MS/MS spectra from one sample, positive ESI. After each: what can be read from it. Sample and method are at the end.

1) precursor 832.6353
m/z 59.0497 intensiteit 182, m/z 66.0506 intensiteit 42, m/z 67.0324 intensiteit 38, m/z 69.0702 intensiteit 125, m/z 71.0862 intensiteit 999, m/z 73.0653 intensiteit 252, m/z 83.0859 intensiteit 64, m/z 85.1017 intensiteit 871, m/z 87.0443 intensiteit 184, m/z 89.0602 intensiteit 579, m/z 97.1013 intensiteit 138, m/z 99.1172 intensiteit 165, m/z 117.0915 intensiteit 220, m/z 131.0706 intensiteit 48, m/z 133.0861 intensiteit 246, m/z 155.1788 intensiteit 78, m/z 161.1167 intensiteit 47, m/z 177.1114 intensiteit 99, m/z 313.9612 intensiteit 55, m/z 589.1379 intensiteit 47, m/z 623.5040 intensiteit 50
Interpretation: Tentatively CCCCCCCCCCCCCCCCOCCOCCOCCOCCOCCOCCOCCOCCOCCOCCOCCOCCOCCO or a related isomer (C42H86O14, [M+NH4]+). Likely class: Organooxygen compounds. (p = 0.55). Eluted at 641 s.
Ranked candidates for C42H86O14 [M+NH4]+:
- CCCCCCCCCCCCCCCCOCCOCCOCCOCCOCCOCCOCCOCCOCCOCCOCCOCCOCCO: 0.55
- not listed: 0.45
Assigned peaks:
- m/z 59.0497 C3H7O+
- m/z 69.0702 C5H9+
- m/z 71.0862 C5H11+
- m/z 73.0653 C4H9O+
- m/z 83.0859 C6H11+
- m/z 85.1017 C6H13+
- m/z 87.0443 C4H7O2+
- m/z 89.0602 C4H9O2+
- m/z 97.1013 C7H13+
- m/z 99.1172 C7H15+
- m/z 117.0915 C6H13O2+
- m/z 131.0706 C6H11O3+
- m/z 133.0861 C6H13O3+
- m/z 155.1788 C11H23+
- m/z 161.1167 C8H17O3+
- m/z 177.1114 C8H17O4+

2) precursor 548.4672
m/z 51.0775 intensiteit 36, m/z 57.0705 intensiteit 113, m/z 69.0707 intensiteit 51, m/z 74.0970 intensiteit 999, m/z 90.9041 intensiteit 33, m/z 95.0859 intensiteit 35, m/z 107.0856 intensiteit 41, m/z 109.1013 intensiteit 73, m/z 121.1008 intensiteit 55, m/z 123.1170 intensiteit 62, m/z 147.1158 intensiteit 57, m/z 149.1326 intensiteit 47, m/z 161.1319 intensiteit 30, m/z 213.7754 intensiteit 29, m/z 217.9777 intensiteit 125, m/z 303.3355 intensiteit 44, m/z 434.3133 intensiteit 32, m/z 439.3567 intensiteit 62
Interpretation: Best ion formula, uncertain: C34H62NO4+. (p = 0.66). Eluted at 656 s.
Assigned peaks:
- m/z 57.0705 C4H9+
- m/z 69.0707 C5H9+
- m/z 107.0856 C8H11+
- m/z 109.1013 C8H13+
- m/z 121.1008 C9H13+
- m/z 123.1170 C9H15+
- m/z 149.1326 C11H17+

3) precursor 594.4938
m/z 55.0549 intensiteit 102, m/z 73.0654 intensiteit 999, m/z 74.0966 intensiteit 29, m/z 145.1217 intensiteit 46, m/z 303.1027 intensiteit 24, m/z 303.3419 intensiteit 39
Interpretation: Best ion formula, uncertain: C32H68NO8+. (p = 0.52). Eluted at 675 s.
Ranked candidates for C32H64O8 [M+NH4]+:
- 1,6,11,16,21,26,31,36-octaoxacyclotetracontane, C1CCOCCCCOCCCCOCCCCOCCCCOCCCCOCCCCOCCCCOC1: 0.32
- not listed: 0.68
Assigned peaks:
- m/z 55.0549 C4H7+
- m/z 73.0654 C4H9O+
- m/z 145.1217 C8H17O2+

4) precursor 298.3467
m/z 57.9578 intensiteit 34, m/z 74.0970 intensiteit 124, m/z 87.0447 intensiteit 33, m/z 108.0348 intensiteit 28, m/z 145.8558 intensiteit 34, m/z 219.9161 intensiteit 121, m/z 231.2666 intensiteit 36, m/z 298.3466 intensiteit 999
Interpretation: The ion is C20H44N+. Eluted at 712 s.

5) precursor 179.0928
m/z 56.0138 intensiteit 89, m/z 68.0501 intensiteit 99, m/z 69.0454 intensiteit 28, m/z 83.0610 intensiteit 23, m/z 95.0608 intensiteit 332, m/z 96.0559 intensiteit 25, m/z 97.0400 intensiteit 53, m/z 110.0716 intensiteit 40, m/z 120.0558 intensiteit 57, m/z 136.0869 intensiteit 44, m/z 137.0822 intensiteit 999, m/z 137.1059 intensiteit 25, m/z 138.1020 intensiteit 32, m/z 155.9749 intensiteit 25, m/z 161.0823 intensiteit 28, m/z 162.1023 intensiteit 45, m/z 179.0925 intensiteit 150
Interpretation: Likely formula C8H10N4O ([M+H]+, ion C8H11N4O+). (p = 0.89). Eluted at 875 s.
Assigned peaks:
- m/z 56.0138 C2H2NO+
- m/z 68.0501 C4H6N+
- m/z 95.0608 C5H7N2+ (C3H4N2O lost)
- m/z 97.0400 C4H5N2O+ (C4H6N2 lost)
- m/z 110.0716 C5H8N3+ (C3H3NO lost)
- m/z 120.0558 C6H6N3+ (C2H5NO lost)
- m/z 136.0869 C7H10N3+ (HNCO lost)
- m/z 137.0822 C6H9N4+ (C2H2O lost)
- m/z 179.0925 C8H11N4O+ (precursor)

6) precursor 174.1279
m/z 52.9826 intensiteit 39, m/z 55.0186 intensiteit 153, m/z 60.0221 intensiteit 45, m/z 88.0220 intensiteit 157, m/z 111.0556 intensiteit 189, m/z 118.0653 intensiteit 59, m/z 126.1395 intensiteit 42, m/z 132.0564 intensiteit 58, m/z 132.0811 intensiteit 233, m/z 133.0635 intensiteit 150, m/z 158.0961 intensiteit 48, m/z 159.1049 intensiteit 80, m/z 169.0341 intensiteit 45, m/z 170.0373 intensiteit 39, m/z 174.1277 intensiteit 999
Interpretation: Best ion formula, uncertain: C12H16N+. The call may need more than this one scan. Eluted at 889 s.

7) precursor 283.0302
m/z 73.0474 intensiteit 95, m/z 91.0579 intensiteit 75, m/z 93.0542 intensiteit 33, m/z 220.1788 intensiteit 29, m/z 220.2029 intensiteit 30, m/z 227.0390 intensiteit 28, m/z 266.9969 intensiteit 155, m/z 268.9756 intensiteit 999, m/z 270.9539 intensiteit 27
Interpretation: Likely inorganic or metal-containing ion. (p = 0.80). Eluted at 894 s.

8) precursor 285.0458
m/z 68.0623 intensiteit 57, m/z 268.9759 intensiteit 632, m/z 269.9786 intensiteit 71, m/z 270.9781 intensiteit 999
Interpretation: Likely inorganic or metal-containing ion. (p = 0.80). Eluted at 908 s.

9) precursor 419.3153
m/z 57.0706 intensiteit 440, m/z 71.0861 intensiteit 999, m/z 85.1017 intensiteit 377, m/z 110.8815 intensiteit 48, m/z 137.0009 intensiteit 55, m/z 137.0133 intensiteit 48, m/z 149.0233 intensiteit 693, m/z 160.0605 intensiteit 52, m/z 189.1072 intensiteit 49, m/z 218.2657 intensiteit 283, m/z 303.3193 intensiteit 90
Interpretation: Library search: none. No formula scored well. By mass alone: 160.0605 C6H10NO4+, 85.1017 C6H13+. Eluted at 913 s.

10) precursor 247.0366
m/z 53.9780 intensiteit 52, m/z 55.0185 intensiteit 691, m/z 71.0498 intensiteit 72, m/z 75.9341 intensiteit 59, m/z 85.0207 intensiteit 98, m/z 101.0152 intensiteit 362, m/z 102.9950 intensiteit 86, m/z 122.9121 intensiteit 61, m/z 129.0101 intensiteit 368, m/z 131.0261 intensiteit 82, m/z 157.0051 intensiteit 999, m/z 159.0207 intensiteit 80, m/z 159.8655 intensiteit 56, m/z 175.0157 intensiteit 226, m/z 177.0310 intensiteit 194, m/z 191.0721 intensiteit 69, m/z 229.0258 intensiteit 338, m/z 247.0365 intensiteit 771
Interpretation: Likely calcium adduct ion: CaC7H13NO6+. (p = 0.60). Eluted at 959 s.

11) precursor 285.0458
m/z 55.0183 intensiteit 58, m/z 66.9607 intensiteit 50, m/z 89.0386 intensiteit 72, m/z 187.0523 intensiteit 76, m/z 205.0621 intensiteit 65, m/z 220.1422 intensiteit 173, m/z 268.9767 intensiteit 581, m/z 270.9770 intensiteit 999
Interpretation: Likely inorganic or metal-containing ion. (p = 0.80). Eluted at 960 s.

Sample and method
Source given for the study: environmental samples
Mass spectrometer: Q Exactive HF
Study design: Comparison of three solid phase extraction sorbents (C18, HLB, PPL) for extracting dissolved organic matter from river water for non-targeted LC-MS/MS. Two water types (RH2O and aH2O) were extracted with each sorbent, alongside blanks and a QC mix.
Preparation in this study: Solid phase extraction of river water on C18, HLB or PPL cartridges; analysis by LC-MS/MS on a Q Exactive HF.
This injection: material: river water dissolved organic matter; extract: HLB solid phase extraction
Dataset: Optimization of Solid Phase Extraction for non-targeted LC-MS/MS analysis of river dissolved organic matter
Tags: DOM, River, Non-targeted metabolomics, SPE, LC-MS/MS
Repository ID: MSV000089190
